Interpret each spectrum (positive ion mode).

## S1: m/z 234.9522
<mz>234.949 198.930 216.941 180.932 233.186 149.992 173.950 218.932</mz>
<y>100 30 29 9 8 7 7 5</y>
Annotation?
Likely inorganic or metal-containing ion. It comes off at 47 s.

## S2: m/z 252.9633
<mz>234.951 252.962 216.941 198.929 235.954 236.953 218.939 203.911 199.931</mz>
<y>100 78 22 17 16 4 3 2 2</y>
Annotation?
Likely inorganic or metal-containing ion. It comes off at 49 s.

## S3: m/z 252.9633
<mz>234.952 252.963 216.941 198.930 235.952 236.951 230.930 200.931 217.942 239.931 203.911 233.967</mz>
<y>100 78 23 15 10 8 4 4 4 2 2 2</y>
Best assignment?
Likely inorganic or metal-containing ion. It comes off at 51 s.

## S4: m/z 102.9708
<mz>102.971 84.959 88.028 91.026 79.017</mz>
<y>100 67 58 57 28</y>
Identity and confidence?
Likely inorganic or metal-containing ion. This scan alone may not settle the call. It comes off at 51 s.

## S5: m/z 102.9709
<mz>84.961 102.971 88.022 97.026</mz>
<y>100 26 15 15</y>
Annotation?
Likely inorganic or metal-containing ion. This scan alone may not settle the call. It comes off at 52 s.

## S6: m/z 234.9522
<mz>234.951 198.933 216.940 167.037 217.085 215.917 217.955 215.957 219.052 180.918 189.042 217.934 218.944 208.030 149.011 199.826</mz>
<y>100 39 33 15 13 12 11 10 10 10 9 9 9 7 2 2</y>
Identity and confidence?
Likely inorganic or metal-containing ion. This scan alone may not settle the call. It comes off at 54 s.

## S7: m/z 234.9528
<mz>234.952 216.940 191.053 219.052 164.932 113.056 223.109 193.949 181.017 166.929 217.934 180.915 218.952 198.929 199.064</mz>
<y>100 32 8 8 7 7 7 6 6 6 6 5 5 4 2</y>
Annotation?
Likely inorganic or metal-containing ion. This scan alone may not settle the call. It comes off at 55 s.

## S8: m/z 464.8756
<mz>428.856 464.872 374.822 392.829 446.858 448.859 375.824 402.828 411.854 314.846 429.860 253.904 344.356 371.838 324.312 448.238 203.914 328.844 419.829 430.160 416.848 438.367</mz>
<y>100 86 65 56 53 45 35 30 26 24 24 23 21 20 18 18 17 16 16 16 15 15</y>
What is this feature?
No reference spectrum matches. No formula scored well. Neutral losses: 2 H2O to 428.856. It comes off at 60 s.

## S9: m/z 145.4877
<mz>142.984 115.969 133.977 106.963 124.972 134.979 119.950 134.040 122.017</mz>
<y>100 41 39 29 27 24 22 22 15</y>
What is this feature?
Likely inorganic or metal-containing ion. It comes off at 61 s.

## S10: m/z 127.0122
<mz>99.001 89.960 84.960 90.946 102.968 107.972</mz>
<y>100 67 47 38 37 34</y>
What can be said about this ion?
Likely inorganic or metal-containing ion. It comes off at 62 s.

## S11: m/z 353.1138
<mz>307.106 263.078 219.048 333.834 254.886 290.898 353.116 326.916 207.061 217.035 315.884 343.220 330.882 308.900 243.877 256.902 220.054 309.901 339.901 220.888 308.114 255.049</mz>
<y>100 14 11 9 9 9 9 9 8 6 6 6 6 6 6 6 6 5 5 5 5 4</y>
<ann>"C18H15N2O3+ (loss of CH2O2)" "" "" "" "" "" "C19H17N2O5+ precursor" "" "" "" "" "" "" "" "" "" "" "" "" "" "" ""</ann>
Which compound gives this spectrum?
Ion formula probably C19H17N2O5+. This scan alone may not settle the call. It comes off at 63 s.

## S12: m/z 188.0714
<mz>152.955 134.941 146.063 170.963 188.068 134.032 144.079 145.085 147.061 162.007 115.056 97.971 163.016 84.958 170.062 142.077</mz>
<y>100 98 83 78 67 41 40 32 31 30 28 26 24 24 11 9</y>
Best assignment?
Ion formula C11H10NO2+; adduct and structure open. This scan alone may not settle the call. Much of the strong signal is not assigned to this ion. It comes off at 66 s.

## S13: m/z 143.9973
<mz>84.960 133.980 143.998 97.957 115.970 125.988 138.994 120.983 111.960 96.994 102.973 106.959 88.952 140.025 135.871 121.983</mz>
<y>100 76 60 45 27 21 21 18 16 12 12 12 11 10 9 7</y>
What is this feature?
Likely inorganic or metal-containing ion. It comes off at 68 s.

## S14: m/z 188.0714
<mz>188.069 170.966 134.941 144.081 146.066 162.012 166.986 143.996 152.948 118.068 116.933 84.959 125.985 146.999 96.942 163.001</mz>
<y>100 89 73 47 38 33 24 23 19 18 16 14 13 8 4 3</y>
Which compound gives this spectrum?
Ion formula probably C11H10NO2+. This scan alone may not settle the call. Much of the strong signal is not assigned to this ion. It comes off at 68 s.

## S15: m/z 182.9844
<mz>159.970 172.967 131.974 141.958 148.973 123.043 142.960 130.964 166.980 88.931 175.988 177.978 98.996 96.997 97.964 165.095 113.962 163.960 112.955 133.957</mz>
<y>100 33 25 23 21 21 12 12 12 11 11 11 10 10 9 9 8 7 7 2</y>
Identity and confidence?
Likely inorganic or metal-containing ion. This scan alone may not settle the call. It comes off at 68 s.

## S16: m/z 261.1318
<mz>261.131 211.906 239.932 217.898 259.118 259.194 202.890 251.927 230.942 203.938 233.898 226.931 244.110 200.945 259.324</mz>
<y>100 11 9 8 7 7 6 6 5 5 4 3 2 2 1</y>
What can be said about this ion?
Ion formula probably C10H22NaO6+. Another ion of the same compound would help confirm this. It comes off at 69 s.

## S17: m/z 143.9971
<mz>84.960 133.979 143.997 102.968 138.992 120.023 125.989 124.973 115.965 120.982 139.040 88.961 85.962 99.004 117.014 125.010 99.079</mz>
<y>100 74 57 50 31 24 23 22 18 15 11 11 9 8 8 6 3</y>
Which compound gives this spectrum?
Likely inorganic or metal-containing ion. It comes off at 70 s.

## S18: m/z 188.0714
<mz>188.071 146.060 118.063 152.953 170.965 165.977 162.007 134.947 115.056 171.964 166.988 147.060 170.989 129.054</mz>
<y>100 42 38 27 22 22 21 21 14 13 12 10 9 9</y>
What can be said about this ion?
Ion formula C11H10NO2+; adduct and structure open. This scan alone may not settle the call. It comes off at 71 s.

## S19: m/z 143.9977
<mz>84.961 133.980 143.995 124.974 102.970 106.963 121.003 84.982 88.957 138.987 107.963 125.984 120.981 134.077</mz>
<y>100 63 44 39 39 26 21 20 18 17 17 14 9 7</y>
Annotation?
Likely inorganic or metal-containing ion. It comes off at 72 s.

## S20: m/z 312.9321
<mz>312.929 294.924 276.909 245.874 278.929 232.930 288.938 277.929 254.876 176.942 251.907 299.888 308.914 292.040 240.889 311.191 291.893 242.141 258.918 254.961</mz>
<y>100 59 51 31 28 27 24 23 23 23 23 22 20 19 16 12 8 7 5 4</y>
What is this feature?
Likely inorganic or metal-containing ion. This scan alone may not settle the call. It comes off at 72 s.

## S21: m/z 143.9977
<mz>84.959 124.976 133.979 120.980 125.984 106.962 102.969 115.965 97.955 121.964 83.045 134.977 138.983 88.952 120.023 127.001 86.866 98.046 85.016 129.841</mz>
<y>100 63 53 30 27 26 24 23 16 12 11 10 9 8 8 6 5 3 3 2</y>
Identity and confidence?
Likely inorganic or metal-containing ion. It comes off at 73 s.

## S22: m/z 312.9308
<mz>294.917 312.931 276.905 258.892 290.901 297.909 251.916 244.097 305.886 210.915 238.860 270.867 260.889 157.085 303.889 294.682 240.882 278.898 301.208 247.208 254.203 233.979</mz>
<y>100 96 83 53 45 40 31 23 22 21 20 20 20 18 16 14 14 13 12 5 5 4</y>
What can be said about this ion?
Likely inorganic or metal-containing ion. This scan alone may not settle the call. It comes off at 74 s.

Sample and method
Organism: Homo sapiens
Mass spectrometer: maXis
Clinical group: healthy
Method: C18 reverse phase, ESI positive, maXis
Extract: ethanol-water 1:1
Material: facial skin swab
Data set: Shiseido skin samples
